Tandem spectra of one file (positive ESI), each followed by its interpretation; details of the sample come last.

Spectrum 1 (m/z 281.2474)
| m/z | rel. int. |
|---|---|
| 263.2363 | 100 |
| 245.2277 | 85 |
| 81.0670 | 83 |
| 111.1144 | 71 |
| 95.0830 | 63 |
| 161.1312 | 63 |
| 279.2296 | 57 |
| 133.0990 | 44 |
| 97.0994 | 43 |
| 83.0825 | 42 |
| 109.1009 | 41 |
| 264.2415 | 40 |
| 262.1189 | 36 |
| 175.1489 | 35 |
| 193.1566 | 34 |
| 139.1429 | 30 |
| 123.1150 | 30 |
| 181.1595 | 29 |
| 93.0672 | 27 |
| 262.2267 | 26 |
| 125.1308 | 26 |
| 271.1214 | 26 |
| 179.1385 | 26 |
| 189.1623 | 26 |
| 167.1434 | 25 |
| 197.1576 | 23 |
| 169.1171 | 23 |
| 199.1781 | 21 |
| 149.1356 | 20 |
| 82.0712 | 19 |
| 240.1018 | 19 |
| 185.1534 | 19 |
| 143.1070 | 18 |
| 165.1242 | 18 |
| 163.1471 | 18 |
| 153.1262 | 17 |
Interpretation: Composition C18H33O2+; not identified further. Some main peaks are unassigned, so the spectrum may be mixed. Eluted at 478 s.

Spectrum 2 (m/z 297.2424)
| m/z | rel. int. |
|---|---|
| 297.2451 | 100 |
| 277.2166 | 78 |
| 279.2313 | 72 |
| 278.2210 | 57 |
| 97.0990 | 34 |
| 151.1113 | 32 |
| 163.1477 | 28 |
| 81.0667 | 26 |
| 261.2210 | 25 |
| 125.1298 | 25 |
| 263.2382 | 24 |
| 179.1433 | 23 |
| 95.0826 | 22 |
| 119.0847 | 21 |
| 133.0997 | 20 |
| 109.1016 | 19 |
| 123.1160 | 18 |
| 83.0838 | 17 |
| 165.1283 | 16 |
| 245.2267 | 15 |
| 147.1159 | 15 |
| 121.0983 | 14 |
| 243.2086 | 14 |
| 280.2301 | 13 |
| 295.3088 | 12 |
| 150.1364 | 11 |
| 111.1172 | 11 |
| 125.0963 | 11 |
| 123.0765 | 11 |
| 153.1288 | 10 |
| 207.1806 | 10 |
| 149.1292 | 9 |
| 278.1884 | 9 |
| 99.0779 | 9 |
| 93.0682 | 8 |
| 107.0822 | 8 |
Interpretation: Mass differences fit H2O to 279.2313, 2 H2O to 261.2210. Fragments with one fitting formula: 163.1477 C12H19+, 151.1113 C10H15O+, 125.0963 C8H13O+, 123.1160 C9H15+, 111.1172 C8H15+, 109.1016 C8H13+. No formula scored well. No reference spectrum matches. Eluted at 478 s.

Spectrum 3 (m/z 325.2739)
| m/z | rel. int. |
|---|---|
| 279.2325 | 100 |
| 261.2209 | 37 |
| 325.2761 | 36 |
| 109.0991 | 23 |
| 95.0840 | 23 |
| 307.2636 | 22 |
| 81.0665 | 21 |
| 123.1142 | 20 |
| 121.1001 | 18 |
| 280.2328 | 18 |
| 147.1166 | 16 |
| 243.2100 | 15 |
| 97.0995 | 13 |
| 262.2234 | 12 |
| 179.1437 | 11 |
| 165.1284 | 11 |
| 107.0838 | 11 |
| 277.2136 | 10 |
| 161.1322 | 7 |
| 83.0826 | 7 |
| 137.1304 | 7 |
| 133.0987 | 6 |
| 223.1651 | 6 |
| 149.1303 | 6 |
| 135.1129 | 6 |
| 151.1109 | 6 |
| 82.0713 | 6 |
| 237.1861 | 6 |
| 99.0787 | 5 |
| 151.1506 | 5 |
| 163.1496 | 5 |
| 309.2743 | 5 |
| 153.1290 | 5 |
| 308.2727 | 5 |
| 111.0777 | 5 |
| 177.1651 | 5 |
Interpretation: Composition C20H37O3+; not identified further. Eluted at 479 s.

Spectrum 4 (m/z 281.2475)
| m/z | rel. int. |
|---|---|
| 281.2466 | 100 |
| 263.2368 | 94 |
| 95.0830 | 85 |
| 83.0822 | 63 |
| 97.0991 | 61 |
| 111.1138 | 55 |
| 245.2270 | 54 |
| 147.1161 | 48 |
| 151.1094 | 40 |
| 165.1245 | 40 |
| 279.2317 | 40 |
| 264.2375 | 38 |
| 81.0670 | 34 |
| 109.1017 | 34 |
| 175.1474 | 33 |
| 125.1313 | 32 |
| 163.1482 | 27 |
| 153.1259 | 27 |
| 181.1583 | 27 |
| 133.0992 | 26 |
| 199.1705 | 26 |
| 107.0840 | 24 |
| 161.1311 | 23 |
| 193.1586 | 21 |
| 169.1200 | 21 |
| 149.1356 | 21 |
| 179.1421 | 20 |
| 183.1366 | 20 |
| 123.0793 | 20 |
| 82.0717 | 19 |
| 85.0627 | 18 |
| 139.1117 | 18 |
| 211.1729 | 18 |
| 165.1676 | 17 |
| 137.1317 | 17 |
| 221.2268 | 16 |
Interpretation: Composition C18H33O2+; not identified further. A better scan would help confirm this. Eluted at 479 s.

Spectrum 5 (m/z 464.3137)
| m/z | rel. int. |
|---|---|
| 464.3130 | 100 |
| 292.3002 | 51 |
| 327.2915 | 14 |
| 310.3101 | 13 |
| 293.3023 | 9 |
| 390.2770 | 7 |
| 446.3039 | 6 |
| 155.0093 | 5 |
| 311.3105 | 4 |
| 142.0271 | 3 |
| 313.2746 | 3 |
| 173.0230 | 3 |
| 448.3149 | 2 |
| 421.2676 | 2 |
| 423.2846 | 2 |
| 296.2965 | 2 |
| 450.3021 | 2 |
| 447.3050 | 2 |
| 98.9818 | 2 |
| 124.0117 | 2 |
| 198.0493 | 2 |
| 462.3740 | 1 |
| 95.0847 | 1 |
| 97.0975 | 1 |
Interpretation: Tentatively the lipid LPE O-18:2 (C23H46NO6P, [M+H]+). Eluted at 479 s.
Peaks:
  446.3039: C23H45NO5P+ (loss of H2O)
  423.2846: C21H44O6P+ (loss of C2H3N)
  390.2770: C20H41NO4P+ (loss of C3H6O2)
  310.3101: C20H40NO+
  292.3002: C20H38N+
  155.0093: C3H8O5P+

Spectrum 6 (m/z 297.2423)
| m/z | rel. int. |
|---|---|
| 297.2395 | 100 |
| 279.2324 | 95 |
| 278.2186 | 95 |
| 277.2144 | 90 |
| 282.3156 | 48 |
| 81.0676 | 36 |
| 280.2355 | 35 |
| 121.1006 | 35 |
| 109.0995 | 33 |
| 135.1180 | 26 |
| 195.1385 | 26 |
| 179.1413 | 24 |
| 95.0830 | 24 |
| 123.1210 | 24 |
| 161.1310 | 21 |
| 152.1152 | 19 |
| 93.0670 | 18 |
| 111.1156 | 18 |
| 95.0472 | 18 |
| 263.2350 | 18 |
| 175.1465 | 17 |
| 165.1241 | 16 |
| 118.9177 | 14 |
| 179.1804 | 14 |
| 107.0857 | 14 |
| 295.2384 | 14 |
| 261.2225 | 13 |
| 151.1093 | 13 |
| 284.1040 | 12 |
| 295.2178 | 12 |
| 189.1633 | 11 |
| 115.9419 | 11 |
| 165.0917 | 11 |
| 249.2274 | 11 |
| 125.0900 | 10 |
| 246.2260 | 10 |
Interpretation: Fragments with one fitting formula: 121.1006 C9H13+, 107.0857 C8H11+. No formula scored well. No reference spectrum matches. Eluted at 480 s.

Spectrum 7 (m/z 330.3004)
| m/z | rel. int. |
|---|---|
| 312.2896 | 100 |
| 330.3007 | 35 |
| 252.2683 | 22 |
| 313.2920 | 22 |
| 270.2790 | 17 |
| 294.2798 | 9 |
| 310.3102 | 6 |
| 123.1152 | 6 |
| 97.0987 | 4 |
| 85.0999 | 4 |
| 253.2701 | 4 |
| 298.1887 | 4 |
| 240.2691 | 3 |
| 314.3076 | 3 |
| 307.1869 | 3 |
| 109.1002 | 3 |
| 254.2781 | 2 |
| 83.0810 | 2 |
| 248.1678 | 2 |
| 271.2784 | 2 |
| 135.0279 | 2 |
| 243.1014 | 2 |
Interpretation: Likely formula C19H39NO3 ([M+H]+, ion C19H40NO3+). A better scan would help confirm this. Eluted at 480 s.
Peaks:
  330.3007: C19H40NO3+ precursor
  312.2896: C19H38NO2+ (loss of H2O)
  294.2798: C19H36NO+ (loss of 2 H2O)
  270.2790: C17H36NO+ (loss of C2H4O2)
  252.2683: C17H34N+ (loss of C2H6O3)

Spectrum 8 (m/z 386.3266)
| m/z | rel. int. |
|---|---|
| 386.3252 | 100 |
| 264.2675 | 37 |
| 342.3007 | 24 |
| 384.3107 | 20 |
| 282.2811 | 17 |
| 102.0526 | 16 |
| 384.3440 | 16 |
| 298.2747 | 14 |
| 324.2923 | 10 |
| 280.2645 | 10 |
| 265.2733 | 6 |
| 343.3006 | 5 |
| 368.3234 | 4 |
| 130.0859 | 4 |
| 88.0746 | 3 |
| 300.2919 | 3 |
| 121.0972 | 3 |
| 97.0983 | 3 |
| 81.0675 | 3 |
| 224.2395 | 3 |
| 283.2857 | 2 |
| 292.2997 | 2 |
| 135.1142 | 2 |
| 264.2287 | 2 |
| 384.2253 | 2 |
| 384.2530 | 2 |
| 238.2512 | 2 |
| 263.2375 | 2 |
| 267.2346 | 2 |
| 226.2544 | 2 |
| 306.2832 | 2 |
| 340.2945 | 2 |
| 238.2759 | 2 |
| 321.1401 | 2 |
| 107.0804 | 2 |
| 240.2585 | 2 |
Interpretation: Ion formula probably C22H44NO4+. A better scan would help confirm this. Eluted at 480 s.

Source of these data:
Species: Mus musculus
Instrument: maXis
Preparation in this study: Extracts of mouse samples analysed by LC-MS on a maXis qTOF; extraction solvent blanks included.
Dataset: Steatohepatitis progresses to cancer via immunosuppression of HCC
Tags: HCC, NAFLD, NASH
